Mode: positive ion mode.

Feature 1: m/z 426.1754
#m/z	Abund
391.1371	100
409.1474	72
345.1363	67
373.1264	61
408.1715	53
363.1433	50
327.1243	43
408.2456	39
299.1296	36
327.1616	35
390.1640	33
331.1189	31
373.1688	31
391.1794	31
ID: Composition C20H28NO9+; not identified further. This ion alone may not settle the call. tR 4.6 min.

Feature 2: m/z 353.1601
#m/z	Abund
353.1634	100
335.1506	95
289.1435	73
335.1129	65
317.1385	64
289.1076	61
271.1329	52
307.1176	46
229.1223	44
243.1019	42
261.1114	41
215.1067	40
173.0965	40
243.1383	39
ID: Precursor loses H2O to 335.1506, 2 H2O to 317.1385, C2H6O to 307.1176, CH2O2 + H2O to 289.1435. tR 4.7 min.

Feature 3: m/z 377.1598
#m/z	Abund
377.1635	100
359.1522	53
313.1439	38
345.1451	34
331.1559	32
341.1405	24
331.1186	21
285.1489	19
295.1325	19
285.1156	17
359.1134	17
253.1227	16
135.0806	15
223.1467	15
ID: Precursor loses C2H6O to 331.1186, CH2O2 + H2O to 313.1439. Small ions: 135.0806 C9H11O+. tR 4.8 min.

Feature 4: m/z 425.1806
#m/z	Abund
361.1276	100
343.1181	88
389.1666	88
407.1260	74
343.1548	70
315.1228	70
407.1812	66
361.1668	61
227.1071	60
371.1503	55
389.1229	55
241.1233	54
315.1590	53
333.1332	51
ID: Tentative composition C21H29O9+. This ion alone may not settle the call. Confidence 0.81. tR 4.8 min.
Peak formulas, by exact mass: 371.1503 C21H23O6+ loss of 3 H2O; 361.1276 C19H21O7+ loss of C2H8O2; 343.1548 C20H23O5+ loss of CH6O4; 343.1181 C19H19O6+ loss of C2H10O3; 333.1332 C18H21O6+ loss of C3H8O3; 315.1590 C19H23O4+; 315.1228 C18H19O5+; 241.1233 C16H17O2+; 227.1071 C15H15O2+

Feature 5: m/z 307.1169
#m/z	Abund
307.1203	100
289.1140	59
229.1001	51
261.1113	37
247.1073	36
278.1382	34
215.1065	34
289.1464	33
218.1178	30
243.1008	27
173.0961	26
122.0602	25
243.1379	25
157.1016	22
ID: Precursor loses CH2O2 to 261.1113, CH2O2 + H2O to 243.1008. Small ions: 157.1016 C12H13+, 122.0602 C7H8NO+. tR 4.9 min.

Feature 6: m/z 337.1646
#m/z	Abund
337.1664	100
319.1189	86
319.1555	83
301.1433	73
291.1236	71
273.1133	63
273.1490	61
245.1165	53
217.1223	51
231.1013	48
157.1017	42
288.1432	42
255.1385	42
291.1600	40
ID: Ion C18H25O6+, likely [M+H]+ of C18H24O6; structure open. Confidence 0.92. tR 5.1 min.
Peak formulas, by exact mass: 337.1664 C18H25O6+ (precursor); 319.1555 C18H23O5+ loss of H2O; 301.1433 C18H21O4+ loss of 2 H2O; 291.1600 C17H23O4+ loss of CH2O2; 291.1236 C16H19O5+ loss of C2H6O; 273.1490 C17H21O3+ loss of CH2O2 + H2O; 273.1133 C16H17O4+ loss of C2H8O2; 255.1385 C17H19O2+ loss of CH6O4; 231.1013 C14H15O3+; 217.1223 C14H17O2+; 157.1017 C12H13+

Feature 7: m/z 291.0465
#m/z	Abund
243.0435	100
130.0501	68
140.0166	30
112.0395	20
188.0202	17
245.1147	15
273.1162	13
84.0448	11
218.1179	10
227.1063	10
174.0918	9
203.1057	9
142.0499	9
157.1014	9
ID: Tentative composition C10H15N2O4S2+. A better scan would help confirm this. Confidence 0.85. tR 5.1 min.
Peak formulas, by exact mass: 243.0435 C9H11N2O4S+ loss of CH4S; 188.0202 C7H10NOS2+; 142.0499 C6H8NO3+; 140.0166 C6H6NOS+; 130.0501 C5H8NO3+; 112.0395 C5H6NO2+; 84.0448 C4H6NO+

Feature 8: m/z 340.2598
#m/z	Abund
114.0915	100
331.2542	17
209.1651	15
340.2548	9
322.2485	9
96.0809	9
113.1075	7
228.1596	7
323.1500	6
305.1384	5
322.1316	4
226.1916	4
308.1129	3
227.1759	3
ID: Ion C18H34N3O3+, likely [M+H]+ of C18H33N3O3; structure open. Confidence 0.88. tR 5.3 min.
Chance of each structure for C18H33N3O3 [M+H]+: O=C1CCCCCNC(=O)CCCCCNC(=O)CCCCCN1, p=25%; other, p=75%
Peak formulas, by exact mass: 322.2485 C18H32N3O2+ loss of H2O; 228.1596 C12H22NO3+; 226.1916 C12H24N3O+; 209.1651 C12H21N2O+; 114.0915 C6H12NO+; 113.1075 C6H13N2+; 96.0809 C6H10N+

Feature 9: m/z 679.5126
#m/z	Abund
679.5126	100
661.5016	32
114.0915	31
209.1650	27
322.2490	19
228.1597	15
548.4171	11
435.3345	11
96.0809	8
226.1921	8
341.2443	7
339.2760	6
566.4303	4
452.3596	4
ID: Tentative composition C36H67N6O6+. Confidence 0.81. tR 5.3 min.
Peak formulas, by exact mass: 679.5126 C36H67N6O6+ (precursor); 661.5016 C36H65N6O5+ loss of H2O; 548.4171 C30H54N5O4+; 452.3596 C24H46N5O3+; 435.3345 C24H43N4O3+; 339.2760 C18H35N4O2+; 322.2490 C18H32N3O2+; 228.1597 C12H22NO3+; 226.1921 C12H24N3O+; 209.1650 C12H21N2O+; 114.0915 C6H12NO+; 96.0809 C6H10N+

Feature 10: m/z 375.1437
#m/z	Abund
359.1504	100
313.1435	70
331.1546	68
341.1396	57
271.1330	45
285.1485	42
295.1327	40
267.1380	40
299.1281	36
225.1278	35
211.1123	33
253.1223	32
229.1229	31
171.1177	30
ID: Tentative composition C20H23O7+. This ion alone may not settle the call. Confidence 0.77. tR 5.3 min.
Peak formulas, by exact mass: 331.1546 C19H23O5+ loss of CO2; 313.1435 C19H21O4+ loss of CH2O3; 299.1281 C18H19O4+ loss of C2H4O3; 295.1327 C19H19O3+ loss of CH4O4; 285.1485 C18H21O3+ loss of C2H2O4; 271.1330 C17H19O3+; 267.1380 C18H19O2+; 253.1223 C17H17O2+; 229.1229 C15H17O2+; 225.1278 C16H17O+; 211.1123 C15H15O+; 171.1177 C13H15+

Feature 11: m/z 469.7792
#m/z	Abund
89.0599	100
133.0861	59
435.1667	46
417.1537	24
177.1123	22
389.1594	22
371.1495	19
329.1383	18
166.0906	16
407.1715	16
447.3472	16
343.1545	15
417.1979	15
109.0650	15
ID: Small ions: 133.0861 C6H13O3+, 109.0650 C7H9O+, 89.0599 C4H9O2+. Possible markers: 133.0861 (polyethylene glycol unit), 89.0599 (polyethylene glycol unit). tR 5.4 min.

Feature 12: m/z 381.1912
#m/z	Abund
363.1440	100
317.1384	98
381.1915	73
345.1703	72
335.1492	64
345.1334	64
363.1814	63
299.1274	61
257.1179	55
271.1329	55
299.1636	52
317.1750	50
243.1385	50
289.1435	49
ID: Ion C20H29O7+, likely [M+H]+ of C20H28O7; structure open. Confidence 0.90. tR 5.8 min.
Peak formulas, by exact mass: 381.1915 C20H29O7+ (precursor); 363.1814 C20H27O6+ loss of H2O; 345.1703 C20H25O5+ loss of 2 H2O; 335.1492 C18H23O6+ loss of C2H6O; 317.1750 C19H25O4+ loss of CH2O2 + H2O; 317.1384 C18H21O5+ loss of C2H8O2; 299.1636 C19H23O3+ loss of CH6O4; 299.1274 C18H19O4+ loss of C2H10O3; 289.1435 C17H21O4+ loss of C3H8O3; 271.1329 C17H19O3+; 243.1385 C16H19O2+

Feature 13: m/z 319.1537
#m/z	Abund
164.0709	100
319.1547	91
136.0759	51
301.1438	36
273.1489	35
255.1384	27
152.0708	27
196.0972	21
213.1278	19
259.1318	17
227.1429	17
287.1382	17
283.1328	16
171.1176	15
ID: Ion C18H23O5+, likely [M+H]+ of C18H22O5; structure open. Confidence 0.76. tR 5.9 min.
Peak formulas, by exact mass: 319.1547 C18H23O5+ (precursor); 301.1438 C18H21O4+ loss of H2O; 283.1328 C18H19O3+ loss of 2 H2O; 273.1489 C17H21O3+ loss of CH2O2; 255.1384 C17H19O2+ loss of CH2O2 + H2O; 227.1429 C16H19O+ loss of C2H4O4; 213.1278 C15H17O+; 171.1176 C13H15+

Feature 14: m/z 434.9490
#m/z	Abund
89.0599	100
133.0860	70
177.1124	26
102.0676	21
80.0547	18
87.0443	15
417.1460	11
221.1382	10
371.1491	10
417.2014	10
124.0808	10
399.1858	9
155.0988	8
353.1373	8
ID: Small ions: 133.0860 C6H13O3+, 89.0599 C4H9O2+, 87.0443 C4H7O2+. Possible markers: 133.0860 (polyethylene glycol unit), 89.0599 (polyethylene glycol unit). tR 6.0 min.

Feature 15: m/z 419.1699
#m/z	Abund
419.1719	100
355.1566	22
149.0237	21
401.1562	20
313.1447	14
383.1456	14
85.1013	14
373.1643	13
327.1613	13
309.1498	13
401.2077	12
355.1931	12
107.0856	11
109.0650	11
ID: Composition C22H27O8+; not identified further. Confidence 0.97. tR 6.0 min.
Peak formulas, by exact mass: 419.1719 C22H27O8+ (precursor); 373.1643 C21H25O6+ loss of CH2O2; 313.1447 C19H21O4+; 309.1498 C20H21O3+; 149.0237 C8H5O3+; 109.0650 C7H9O+; 107.0856 C8H11+; 85.1013 C6H13+

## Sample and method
Source given for the study: environmental samples
Mass spectrometer: Q-Exactive
Preparation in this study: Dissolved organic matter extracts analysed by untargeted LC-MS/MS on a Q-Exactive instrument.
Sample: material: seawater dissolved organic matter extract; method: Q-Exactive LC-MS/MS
Data set: DOM Scripps Pier - 02162016
Tags: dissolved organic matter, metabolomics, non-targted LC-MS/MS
